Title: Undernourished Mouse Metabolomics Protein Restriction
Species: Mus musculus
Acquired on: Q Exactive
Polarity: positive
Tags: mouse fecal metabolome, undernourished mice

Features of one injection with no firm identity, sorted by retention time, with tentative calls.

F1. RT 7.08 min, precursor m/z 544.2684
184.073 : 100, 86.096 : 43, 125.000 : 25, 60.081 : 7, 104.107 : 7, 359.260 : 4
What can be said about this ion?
A weak lead: LPS 20:5, C26H42NO9P, [M+H]+. A better scan would help confirm this.
Peaks: 184.073 = C5H15NO4P+; 125.000 = C2H6O4P+; 104.107 = C5H14NO+; 86.096 = C5H12N+; 60.081 = C3H10N+

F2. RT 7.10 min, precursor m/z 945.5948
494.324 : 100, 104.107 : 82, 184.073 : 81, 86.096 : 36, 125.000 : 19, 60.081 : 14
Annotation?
Low-mass fragments fit 104.107 C5H14NO+, 86.096 C5H12N+, 60.081 C3H10N+. Commonly read as 104.107 (choline), though other structures fit. Formula: undetermined. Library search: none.

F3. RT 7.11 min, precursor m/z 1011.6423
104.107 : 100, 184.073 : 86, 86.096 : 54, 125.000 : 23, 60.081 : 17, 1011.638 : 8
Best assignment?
A weak lead: LPC 17:2, C25H48NO7P, [2M+H]+. This ion alone may not settle the call.
Peaks: 1011.638 = precursor; 184.073 = C5H15NO4P+; 125.000 = C2H6O4P+; 104.107 = C5H14NO+; 86.096 = C5H12N+; 60.081 = C3H10N+
